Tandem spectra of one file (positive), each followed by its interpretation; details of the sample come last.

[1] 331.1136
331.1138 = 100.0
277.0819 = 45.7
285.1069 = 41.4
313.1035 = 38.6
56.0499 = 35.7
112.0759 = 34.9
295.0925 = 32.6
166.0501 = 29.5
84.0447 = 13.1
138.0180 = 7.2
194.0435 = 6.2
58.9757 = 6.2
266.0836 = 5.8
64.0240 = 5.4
Losses from the precursor: H2O to 313.1035, 2 H2O to 295.0925, 3 H2O to 277.0819. By mass alone: 112.0759 C6H10NO+, 84.0447 C4H6NO+, 56.0499 C3H6N+. No formula scored well. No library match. tR 5.3 min.

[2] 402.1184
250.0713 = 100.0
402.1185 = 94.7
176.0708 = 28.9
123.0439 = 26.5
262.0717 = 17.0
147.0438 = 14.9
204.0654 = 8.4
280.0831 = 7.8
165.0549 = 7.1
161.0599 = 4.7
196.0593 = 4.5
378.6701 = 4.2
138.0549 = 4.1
Ion C20H20NO8+, likely [M+H]+ of C20H19NO8; structure open. tR 7.7 min.
Ranked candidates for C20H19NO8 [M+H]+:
  0.14 O=C(O)C1CCC(=O)N1c1cc(O)cc2c1CC(O)C(c1ccc(O)c(O)c1)O2 (in silico)
  0.03 O=C(O)C1=CCC(c2c(O)cc(O)c3c2OC(c2ccc(O)c(O)c2)C(O)C3)N1 (in silico)
  0.83 not listed
Annotated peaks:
  402.1185: C20H20NO8+ precursor
  262.0717: C13H12NO5+
  250.0713: C12H12NO5+
  204.0654: C11H10NO3+
  176.0708: C10H10NO2+
  165.0549: C9H9O3+
  161.0599: C10H9O2+
  147.0438: C9H7O2+
  138.0549: C7H8NO2+
  123.0439: C7H7O2+

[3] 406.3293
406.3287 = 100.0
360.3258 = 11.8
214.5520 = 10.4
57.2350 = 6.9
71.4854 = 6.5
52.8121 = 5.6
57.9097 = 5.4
Composition C23H45NNaO3+; not identified further. Another ion of the same compound would help confirm this. tR 20.6 min.

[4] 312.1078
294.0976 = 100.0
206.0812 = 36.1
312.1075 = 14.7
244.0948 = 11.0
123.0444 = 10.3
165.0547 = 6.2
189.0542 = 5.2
Tentatively O=C(O)CCC(NC(Cc1ccc(O)cc1)C(=O)O)C(=O)O (C14H17NO7, [M+H]+). tR 4.7 min.
Ranked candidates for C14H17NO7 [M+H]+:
  0.68 O=C(O)CCC(NC(Cc1ccc(O)cc1)C(=O)O)C(=O)O
  0.09 CC(=O)OCC(NC(Cc1ccc(O)cc1)C(=O)O)C(=O)O
  0.23 not listed
Annotated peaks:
  312.1075: C14H18NO7+ precursor
  294.0976: C14H16NO6+
  244.0948: C11H16O6+•
  206.0812: C11H12NO3+
  189.0542: C11H9O3+
  165.0547: C9H9O3+
  123.0444: C7H7O2+

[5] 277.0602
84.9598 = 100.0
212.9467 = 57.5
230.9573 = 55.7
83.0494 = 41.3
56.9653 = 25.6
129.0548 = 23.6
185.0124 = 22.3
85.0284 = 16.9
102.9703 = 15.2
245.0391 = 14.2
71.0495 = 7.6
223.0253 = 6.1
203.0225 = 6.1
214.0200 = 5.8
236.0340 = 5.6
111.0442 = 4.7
By mass alone: 129.0548 C6H9O3+, 85.0284 C4H5O2+, 83.0494 C5H7O+, 71.0495 C4H7O+. No formula scored well. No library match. tR 15.0 min.

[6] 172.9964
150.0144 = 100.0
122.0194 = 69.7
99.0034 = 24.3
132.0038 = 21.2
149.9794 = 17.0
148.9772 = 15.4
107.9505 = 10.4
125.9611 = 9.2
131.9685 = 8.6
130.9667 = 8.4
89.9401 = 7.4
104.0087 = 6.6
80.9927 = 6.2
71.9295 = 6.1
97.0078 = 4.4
Likely inorganic or metal-containing ion. This scan alone may not settle the call. tR 25.0 min.

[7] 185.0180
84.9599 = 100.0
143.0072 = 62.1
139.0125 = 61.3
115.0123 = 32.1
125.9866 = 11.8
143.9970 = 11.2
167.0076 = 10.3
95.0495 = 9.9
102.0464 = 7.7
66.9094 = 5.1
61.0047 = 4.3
Losses from the precursor: H2O to 167.0076, C2H2O to 143.0072, CH2O2 to 139.0125. No formula scored well. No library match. tR 6.8 min.

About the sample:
Sample origin: Camellia sinensis
Acquired on: Thermo Q-Exactive Focus
Study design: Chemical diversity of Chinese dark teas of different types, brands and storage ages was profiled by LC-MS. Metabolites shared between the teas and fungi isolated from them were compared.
This injection: factory: Guangxi Wuzhou Maosheng Tea Industry Co. Ltd; material: dark tea leaves; time: 3 years storage; treatment: Liubao tea
Dataset: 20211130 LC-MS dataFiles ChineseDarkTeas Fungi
